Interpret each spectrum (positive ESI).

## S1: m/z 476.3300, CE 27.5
- strong (> 30 %): 347.1776 [C20H28O3P+]
- medium (10–30 %): 291.1150 [C16H20O3P+]; 403.2401 [C24H36O3P+]; 407.2358
- weak (≤ 10 %): 57.0708; 57.9184; 88.8694; 89.0605; 93.9329; 97.0060 [CH6O3P+]; 124.0445; 133.0861; 164.9209; 262.1553; 282.8369; 463.2965
What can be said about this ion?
[M+NH4]+ of C28H43O3P; best candidate, uncertain: bis(2,4-ditert-butylphenyl) hydrogen phosphite, CC(C)(C)c1ccc(OP(O)Oc2ccc(C(C)(C)C)cc2C(C)(C)C)c(C(C)(C)C)c1. Class: Benzene and substituted derivatives. Eluted at 8.7 min.
Chance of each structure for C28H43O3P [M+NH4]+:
- 0.55 bis(2,4-ditert-butylphenyl) hydrogen phosphite, CC(C)(C)c1ccc(OP(O)Oc2ccc(C(C)(C)C)cc2C(C)(C)C)c(C(C)(C)C)c1
- 0.45 other

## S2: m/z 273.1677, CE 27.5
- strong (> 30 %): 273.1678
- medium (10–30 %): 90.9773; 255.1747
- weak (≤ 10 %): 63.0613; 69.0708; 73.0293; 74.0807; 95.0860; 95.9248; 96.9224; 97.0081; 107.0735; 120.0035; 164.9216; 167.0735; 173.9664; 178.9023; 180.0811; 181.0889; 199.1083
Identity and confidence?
Ion formula C12H26NaO5+; adduct and structure open. This ion alone may not settle the call. The spectrum may be mixed. Eluted at 8.7 min.

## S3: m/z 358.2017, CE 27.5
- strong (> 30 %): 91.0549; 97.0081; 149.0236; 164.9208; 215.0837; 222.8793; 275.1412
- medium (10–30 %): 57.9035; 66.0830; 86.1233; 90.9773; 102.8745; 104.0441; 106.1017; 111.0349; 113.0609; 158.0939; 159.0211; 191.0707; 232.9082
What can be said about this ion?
Best ion formula, uncertain: C21H28NO4+. The call may need more than this one scan. Much of the strong signal is not assigned to this ion. Eluted at 8.7 min.

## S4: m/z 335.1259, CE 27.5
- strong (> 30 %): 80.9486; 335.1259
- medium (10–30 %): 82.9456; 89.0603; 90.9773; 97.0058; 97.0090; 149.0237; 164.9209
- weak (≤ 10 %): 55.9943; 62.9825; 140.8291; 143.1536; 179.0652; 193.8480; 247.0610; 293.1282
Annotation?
Ion formula C19H20NaO4+; adduct and structure open. This ion alone may not settle the call. Eluted at 8.8 min.

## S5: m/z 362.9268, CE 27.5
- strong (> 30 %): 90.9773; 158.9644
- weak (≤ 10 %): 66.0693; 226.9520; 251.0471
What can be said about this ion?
Likely salt cluster ion: C5H5O10Na6+. Eluted at 8.7 min.

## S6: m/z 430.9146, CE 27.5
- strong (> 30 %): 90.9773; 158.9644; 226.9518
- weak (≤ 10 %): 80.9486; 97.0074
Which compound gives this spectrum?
Likely salt cluster ion: C6H6O12Na7+. Eluted at 8.7 min.

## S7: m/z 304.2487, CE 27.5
- strong (> 30 %): 111.1173 [C8H15+]
- medium (10–30 %): 69.0708 [C5H9+]; 82.9456; 90.9773; 199.1701 [C12H23O2+]
- weak (≤ 10 %): 91.0549; 97.0062; 107.9674; 113.0602; 120.0038; 176.0240
What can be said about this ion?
[M+NH4]+ of C16H30O4, probably 2,2,4-Trimethyl-1,3-pentadienol diisobutyrate, CC(C)C(=O)OCC(C)(C)C(OC(=O)C(C)C)C(C)C. Eluted at 8.7 min.
Chance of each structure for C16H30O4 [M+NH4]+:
- 0.86 2,2,4-Trimethyl-1,3-pentadienol diisobutyrate, CC(C)C(=O)OCC(C)(C)C(OC(=O)C(C)C)C(C)C
- 0.04 (3-butanoyloxy-2,2,4-trimethylpentyl) butanoate, CCCC(=O)OCC(C)(C)C(OC(=O)CCC)C(C)C
- 0.10 other

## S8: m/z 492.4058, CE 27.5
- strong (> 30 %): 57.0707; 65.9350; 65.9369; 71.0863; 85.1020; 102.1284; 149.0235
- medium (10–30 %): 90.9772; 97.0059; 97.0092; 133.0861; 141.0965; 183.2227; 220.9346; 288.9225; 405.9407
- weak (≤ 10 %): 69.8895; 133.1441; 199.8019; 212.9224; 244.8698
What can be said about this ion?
Best ion formula, uncertain: C30H54NO4+. Much of the strong signal is not assigned to this ion. Eluted at 8.7 min.

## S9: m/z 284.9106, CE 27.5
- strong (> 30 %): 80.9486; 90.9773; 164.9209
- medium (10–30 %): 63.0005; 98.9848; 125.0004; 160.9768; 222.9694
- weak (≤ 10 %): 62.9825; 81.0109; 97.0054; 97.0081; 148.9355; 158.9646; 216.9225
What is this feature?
Reads as inorganic or metal-containing ion. The spectrum may be mixed. Eluted at 8.7 min.

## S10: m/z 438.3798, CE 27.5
- strong (> 30 %): 66.0508; 89.0604; 133.0863; 239.1494 [C10H23O6+]
- medium (10–30 %): 80.9485; 90.9772; 97.0083; 107.9673; 149.1175 [C7H17O3+]; 177.1122; 216.9230
- weak (≤ 10 %): 70.0677; 71.0863 [C5H11+]; 128.9538; 151.0967 [C6H15O4+]; 156.9904; 158.9645; 164.9209; 195.1237 [C8H19O5+]; 196.0939; 226.9512; 309.7589
Best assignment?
C23H52NO6+; most likely C23H48O6 as [M+NH4]+. No structure assigned. Class: Organooxygen compounds. Eluted at 8.7 min.
Chance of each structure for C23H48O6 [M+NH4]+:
- 0.20 2-[2-[2-[2-(2-tridecoxyethoxy)ethoxy]ethoxy]ethoxy]ethanol, CCCCCCCCCCCCCOCCOCCOCCOCCOCCO
- 0.08 CCCCCCCCCCCC(C)OCCOCCOCCOCCOCCO (in silico)
- 0.72 other

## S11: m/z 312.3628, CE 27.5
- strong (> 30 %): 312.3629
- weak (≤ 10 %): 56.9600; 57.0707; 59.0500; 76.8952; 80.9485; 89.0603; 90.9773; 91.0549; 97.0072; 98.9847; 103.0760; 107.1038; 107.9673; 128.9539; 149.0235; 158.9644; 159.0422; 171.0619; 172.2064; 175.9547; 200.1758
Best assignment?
Low-mass fragments fit 172.2064 C11H26N+, 103.0760 C5H11O2+, 91.0549 C7H7+, 89.0603 C4H9O2+, 59.0500 C3H7O+, 57.0707 C4H9+. Often a marker: 91.0549 (benzyl or tropylium), 89.0603 (polyethylene glycol unit); isomers are possible. Eluted at 8.7 min.

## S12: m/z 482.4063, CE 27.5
- strong (> 30 %): 89.0603; 133.0863; 177.1124; 283.1754 [C12H27O7+]
- medium (10–30 %): 90.9773; 97.0070; 149.1177 [C7H17O3+]; 220.9347; 226.2163; 239.1491 [C10H23O6+]
- weak (≤ 10 %): 76.1079; 82.9454; 107.0708 [C4H11O3+]; 158.9642; 163.9783; 195.9143; 227.2202; 262.7722; 283.2824; 288.9224; 306.8523
Identity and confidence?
C25H56NO7+; most likely C25H52O7 as [M+NH4]+. No structure assigned. Class: Organooxygen compounds. Eluted at 8.8 min.
Chance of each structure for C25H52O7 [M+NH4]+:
- 0.27 CCCCCCCCCCCCCOCCOCCOCCOCCOCCOCCO
- 0.08 CCCCCCCCCCCC(C)OCCOCCOCCOCCOCCOCCO (in silico)
- 0.65 other

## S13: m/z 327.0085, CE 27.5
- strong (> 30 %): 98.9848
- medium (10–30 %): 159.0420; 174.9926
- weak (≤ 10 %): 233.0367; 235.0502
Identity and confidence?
Best ion formula, uncertain: C9H19Cl3O4P+. Eluted at 8.7 min.

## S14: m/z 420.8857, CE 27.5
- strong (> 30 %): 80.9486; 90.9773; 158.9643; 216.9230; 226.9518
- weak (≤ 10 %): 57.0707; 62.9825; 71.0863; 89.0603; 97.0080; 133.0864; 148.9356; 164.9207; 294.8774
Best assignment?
Reads as inorganic or metal-containing ion. Eluted at 8.7 min.

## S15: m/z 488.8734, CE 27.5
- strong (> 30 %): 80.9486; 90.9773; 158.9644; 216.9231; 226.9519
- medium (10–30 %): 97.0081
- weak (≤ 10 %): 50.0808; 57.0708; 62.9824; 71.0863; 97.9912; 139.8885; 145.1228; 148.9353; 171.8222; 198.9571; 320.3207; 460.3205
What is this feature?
Reads as inorganic or metal-containing ion. Eluted at 8.7 min.

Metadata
Source: Homo sapiens
Acquired on: Thermo Q Exactive Orbitrap
Sample metadata: material: Adipocyte spheroids; method: hexane phase; reversed phase C18; positive mode; time: day 19; strain: TERT-hWA; treatment: adipogenic differentiation cocktail; extract: hexane phase
Project: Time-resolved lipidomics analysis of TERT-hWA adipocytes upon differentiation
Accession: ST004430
